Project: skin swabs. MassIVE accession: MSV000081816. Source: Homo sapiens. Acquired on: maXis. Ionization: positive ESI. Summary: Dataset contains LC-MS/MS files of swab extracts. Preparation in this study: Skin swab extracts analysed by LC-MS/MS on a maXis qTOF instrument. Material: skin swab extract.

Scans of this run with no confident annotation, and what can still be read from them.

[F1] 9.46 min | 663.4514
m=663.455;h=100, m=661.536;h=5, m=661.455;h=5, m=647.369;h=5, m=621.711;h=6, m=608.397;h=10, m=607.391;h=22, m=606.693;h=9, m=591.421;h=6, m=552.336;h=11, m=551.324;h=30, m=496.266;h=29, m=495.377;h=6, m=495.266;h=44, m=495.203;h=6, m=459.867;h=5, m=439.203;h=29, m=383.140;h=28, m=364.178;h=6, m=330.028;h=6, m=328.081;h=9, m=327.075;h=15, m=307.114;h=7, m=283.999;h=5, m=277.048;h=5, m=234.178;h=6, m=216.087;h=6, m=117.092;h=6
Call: Tentatively Tris(2,4-di-tert-butylphenyl)phosphate, CC(C)(C)c1ccc(OP(=O)(Oc2ccc(C(C)(C)C)cc2C(C)(C)C)Oc2ccc(C(C)(C)C)cc2C(C)(C)C)c(C(C)(C)C)c1 (C42H63O4P, [M+H]+). Estimated probability 0.50.
Annotated peaks: m/z 663.455 precursor | m/z 607.391 C38H56O4P+ | m/z 551.324 C34H48O4P+ | m/z 495.266 C30H40O4P+ | m/z 439.203 C26H32O4P+ | m/z 383.140 C22H24O4P+ | m/z 327.075 C18H16O4P+ | m/z 307.114 C23H15O+
Possible structures for C42H63O4P [M+H]+ (probability): Tris(2,4-di-tert-butylphenyl)phosphate, CC(C)(C)c1ccc(OP(=O)(Oc2ccc(C(C)(C)C)cc2C(C)(C)C)Oc2ccc(C(C)(C)C)cc2C(C)(C)C)c(C(C)(C)C)c1: 0.50 | tris(3,4-ditert-butylphenyl) phosphate, CC(C)(C)c1ccc(OP(=O)(Oc2ccc(C(C)(C)C)c(C(C)(C)C)c2)Oc2ccc(C(C)(C)C)c(C(C)(C)C)c2)cc1C(C)(C)C: 0.04 | tris(3,5-ditert-butylphenyl) phosphate, CC(C)(C)c1cc(OP(=O)(Oc2cc(C(C)(C)C)cc(C(C)(C)C)c2)Oc2cc(C(C)(C)C)cc(C(C)(C)C)c2)cc(C(C)(C)C)c1: 0.04 | tris(2,6-ditert-butylphenyl) phosphate, CC(C)(C)c1cccc(C(C)(C)C)c1OP(=O)(Oc1c(C(C)(C)C)cccc1C(C)(C)C)Oc1c(C(C)(C)C)cccc1C(C)(C)C: 0.03 | not listed: 0.39

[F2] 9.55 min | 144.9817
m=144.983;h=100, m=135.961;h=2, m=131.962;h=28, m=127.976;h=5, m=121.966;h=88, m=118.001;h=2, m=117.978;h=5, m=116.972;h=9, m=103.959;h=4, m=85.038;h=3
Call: Reads as inorganic or metal-containing ion. Estimated probability 0.80.

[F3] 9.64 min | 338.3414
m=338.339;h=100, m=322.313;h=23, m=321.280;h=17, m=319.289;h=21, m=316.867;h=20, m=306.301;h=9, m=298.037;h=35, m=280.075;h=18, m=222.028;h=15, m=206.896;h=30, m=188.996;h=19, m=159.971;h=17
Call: Best ion formula, uncertain: C22H44NO+. A better scan would help confirm this.

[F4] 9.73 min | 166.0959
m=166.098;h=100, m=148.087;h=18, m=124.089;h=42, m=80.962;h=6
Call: Best ion formula, uncertain: C8H12N3O+.

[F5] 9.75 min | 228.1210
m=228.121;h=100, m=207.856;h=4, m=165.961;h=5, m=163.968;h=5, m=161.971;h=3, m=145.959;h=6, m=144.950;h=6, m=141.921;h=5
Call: Ion formula C9H19NNaO4+; adduct and structure open. This ion alone may not settle the call.

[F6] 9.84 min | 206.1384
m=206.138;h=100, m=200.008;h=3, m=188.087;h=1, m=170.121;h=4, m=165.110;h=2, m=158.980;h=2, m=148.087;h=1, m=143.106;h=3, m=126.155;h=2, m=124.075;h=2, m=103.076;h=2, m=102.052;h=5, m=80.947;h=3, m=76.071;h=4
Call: Best ion formula, uncertain: C9H20NO4+.

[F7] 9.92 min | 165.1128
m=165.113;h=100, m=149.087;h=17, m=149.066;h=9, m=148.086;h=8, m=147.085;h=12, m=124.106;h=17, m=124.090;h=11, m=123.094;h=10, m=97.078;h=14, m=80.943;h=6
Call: Best ion formula, uncertain: C8H13N4+. A better scan would help confirm this.

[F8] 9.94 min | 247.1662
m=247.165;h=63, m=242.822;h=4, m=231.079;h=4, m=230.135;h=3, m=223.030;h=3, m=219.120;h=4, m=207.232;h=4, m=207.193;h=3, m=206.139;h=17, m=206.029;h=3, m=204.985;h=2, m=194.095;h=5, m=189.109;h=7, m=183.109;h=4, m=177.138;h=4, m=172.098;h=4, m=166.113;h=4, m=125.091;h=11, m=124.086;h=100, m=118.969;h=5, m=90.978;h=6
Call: Ion formula C12H19N6+; adduct and structure open. A better scan would help confirm this. Estimated probability 0.97.
Annotated peaks: m/z 247.165 precursor | m/z 206.139 C10H16N5+ | m/z 124.086 C6H10N3+

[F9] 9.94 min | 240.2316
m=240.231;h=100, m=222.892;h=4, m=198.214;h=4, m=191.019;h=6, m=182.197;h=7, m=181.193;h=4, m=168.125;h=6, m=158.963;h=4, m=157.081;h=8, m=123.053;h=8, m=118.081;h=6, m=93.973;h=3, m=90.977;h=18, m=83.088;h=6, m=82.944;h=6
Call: Ion formula C15H30NO+; adduct and structure open. A better scan would help confirm this.

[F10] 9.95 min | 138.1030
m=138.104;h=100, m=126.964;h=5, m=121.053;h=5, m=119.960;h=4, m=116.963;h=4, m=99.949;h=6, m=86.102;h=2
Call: Best ion formula, uncertain: C7H12N3+. A better scan would help confirm this.

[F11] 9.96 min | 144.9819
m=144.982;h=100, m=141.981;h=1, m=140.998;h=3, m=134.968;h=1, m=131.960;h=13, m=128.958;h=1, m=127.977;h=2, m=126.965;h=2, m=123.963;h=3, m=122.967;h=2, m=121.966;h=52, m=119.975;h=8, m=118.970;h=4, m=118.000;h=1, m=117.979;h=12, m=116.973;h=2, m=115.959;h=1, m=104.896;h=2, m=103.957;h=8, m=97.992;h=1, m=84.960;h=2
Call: Reads as inorganic or metal-containing ion. Estimated probability 0.80.

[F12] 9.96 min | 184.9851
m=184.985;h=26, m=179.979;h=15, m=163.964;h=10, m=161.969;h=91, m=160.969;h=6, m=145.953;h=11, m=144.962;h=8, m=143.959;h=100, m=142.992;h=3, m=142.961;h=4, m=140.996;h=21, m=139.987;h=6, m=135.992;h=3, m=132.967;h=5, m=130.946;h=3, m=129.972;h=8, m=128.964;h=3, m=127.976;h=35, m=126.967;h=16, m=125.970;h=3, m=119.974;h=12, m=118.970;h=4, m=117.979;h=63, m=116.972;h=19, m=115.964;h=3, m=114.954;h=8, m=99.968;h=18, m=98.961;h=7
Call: Reads as inorganic or metal-containing ion. Estimated probability 0.80.

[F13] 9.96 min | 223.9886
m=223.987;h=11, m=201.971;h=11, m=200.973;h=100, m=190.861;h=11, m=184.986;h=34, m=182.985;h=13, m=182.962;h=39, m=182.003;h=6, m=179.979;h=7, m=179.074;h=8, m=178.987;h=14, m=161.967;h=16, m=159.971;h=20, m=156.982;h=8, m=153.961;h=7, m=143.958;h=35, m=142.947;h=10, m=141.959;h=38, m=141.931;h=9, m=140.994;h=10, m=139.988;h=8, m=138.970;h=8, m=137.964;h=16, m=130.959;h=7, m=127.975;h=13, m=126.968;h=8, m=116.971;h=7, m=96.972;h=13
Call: Reads as inorganic or metal-containing ion. A better scan would help confirm this. Estimated probability 0.78.

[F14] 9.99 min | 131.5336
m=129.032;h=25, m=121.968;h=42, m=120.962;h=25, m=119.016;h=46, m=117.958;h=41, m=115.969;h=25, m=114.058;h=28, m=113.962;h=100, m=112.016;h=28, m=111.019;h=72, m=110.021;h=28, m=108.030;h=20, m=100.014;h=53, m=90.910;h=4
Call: Reads as inorganic or metal-containing ion. A better scan would help confirm this. Estimated probability 0.72.

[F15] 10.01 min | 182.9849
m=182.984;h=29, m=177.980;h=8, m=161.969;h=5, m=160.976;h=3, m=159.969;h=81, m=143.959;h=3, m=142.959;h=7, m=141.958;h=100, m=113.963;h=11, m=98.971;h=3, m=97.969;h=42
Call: Reads as inorganic or metal-containing ion. Estimated probability 0.80.

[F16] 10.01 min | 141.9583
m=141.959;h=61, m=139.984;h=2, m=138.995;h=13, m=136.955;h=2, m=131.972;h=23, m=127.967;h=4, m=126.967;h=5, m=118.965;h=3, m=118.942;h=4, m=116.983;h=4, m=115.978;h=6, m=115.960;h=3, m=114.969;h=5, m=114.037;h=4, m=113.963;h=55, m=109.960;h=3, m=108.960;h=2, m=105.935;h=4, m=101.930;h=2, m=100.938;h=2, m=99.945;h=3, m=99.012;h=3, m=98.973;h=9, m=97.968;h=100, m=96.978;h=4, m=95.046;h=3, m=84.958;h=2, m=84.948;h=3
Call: Reads as inorganic or metal-containing ion. Estimated probability 0.80.

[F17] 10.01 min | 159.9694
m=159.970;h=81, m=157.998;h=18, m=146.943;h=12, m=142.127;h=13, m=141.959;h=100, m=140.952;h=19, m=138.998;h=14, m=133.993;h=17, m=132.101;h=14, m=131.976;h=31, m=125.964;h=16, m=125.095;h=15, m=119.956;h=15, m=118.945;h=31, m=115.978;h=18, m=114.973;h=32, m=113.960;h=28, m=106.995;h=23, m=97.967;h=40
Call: Reads as inorganic or metal-containing ion. A better scan would help confirm this. Estimated probability 0.77.

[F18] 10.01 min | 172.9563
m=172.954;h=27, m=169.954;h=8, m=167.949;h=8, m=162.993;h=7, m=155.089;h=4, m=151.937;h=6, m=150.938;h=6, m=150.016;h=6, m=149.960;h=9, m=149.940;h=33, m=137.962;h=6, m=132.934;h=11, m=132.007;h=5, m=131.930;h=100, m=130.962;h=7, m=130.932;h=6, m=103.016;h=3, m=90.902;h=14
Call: Reads as inorganic or metal-containing ion. Estimated probability 0.80.
